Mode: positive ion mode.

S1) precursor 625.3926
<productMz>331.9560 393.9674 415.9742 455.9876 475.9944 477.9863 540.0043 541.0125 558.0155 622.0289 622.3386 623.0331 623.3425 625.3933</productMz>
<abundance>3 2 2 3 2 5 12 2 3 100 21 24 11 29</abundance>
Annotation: The ion is C32H58NaO10+. Another ion of the same compound would help confirm this. Some main peaks are unassigned, so the spectrum may be mixed. Retention time: 437 s.

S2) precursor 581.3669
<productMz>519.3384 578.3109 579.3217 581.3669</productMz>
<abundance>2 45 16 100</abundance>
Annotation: The ion is C30H54NaO9+. Another ion of the same compound would help confirm this. Retention time: 438 s.

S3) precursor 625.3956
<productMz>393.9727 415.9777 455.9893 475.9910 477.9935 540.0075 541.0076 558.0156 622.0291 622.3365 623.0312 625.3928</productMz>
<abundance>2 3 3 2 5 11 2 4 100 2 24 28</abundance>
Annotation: Tentative composition C34H57O10+. The call may need more than this one scan. Some main peaks are unassigned, so the spectrum may be mixed. Retention time: 442 s.

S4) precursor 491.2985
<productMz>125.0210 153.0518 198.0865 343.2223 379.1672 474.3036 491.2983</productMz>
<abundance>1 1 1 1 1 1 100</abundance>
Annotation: The ion is C26H44NaO7+. This scan alone may not settle the call. Retention time: 432 s.

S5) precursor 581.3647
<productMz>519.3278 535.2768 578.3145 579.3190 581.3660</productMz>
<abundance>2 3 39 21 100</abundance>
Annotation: Tentative composition C30H54NaO9+. Another ion of the same compound would help confirm this. Retention time: 442 s.

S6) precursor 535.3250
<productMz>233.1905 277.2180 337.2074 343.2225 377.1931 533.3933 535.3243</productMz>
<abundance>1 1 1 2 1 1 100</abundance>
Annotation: The ion is C28H48NaO8+. This scan alone may not settle the call. Retention time: 432 s.

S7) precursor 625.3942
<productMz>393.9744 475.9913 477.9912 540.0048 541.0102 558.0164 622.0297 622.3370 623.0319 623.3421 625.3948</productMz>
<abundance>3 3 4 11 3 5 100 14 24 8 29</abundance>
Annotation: Tentative composition C34H57O10+. The call may need more than this one scan. Some main peaks are unassigned, so the spectrum may be mixed. Retention time: 440 s.

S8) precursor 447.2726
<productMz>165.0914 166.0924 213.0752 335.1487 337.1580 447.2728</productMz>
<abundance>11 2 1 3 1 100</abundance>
<ion>"C10H13O2+" "" "C10H13O5+" "" "" "C24H40NaO6+ precursor"</ion>
Annotation: Ion C24H40NaO6+, likely [M+Na]+ of C24H40O6; structure open. This scan alone may not settle the call. Retention time: 434 s.

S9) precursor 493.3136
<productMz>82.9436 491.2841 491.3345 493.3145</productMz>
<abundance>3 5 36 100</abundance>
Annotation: Tentative composition C26H46NaO7+. Another ion of the same compound would help confirm this. Retention time: 451 s.

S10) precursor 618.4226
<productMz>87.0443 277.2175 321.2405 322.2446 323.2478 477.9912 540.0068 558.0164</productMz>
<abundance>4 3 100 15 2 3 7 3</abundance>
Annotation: The ion is C32H60NO10+. This scan alone may not settle the call. Retention time: 429 s.

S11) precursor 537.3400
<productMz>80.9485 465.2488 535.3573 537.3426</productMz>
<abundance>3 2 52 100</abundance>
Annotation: Tentative composition C28H50NaO8+. Another ion of the same compound would help confirm this. Retention time: 450 s.

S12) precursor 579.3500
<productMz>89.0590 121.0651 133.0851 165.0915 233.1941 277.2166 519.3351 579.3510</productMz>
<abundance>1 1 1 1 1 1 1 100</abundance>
<ion>"C4H9O2+" "C8H9O+" "C6H13O3+" "C10H13O2+" "" "C18H29O2+" "" "C30H52NaO9+ precursor"</ion>
Annotation: Ion C30H52NaO9+, likely [M+Na]+ of C30H52O9; structure open. Another ion of the same compound would help confirm this. Retention time: 427 s.

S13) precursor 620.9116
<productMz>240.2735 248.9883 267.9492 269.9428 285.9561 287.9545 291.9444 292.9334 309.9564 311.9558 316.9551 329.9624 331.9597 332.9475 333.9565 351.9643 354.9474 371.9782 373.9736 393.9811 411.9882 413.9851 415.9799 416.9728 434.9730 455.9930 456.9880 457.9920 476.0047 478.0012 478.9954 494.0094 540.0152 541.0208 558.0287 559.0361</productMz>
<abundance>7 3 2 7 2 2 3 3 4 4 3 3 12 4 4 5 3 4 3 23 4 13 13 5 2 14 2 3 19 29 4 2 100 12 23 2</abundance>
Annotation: Likely inorganic or metal-containing ion. This scan alone may not settle the call. Retention time: 533 s.

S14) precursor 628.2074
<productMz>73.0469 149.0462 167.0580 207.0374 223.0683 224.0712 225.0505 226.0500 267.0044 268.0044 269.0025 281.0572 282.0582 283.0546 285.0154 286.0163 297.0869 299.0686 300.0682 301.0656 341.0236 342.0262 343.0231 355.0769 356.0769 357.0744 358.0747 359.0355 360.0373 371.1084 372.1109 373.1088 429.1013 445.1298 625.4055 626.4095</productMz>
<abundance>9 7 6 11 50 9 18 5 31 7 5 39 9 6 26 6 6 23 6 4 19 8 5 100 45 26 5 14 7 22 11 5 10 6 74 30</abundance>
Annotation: Likely siloxane background ion. Retention time: 528 s.

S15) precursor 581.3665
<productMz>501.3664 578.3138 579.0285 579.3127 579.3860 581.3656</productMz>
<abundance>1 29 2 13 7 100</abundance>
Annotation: The ion is C30H54NaO9+. Another ion of the same compound would help confirm this. Retention time: 443 s.

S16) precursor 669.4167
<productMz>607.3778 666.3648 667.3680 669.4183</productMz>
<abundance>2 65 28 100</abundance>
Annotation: Tentative composition C34H62NaO11+. Another ion of the same compound would help confirm this. Retention time: 435 s.

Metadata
Source: Homo sapiens
MS platform: maXis
Preparation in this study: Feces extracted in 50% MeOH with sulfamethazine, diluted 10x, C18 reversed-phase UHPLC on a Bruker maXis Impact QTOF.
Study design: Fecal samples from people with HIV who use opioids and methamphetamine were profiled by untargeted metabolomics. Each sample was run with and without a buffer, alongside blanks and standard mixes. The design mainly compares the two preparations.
Treatment: with buffer
Material: feces
Extract: 50% methanol
Clinical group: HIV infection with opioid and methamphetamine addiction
Method: C18 RP-UHPLC, Bruker maXis Impact
Data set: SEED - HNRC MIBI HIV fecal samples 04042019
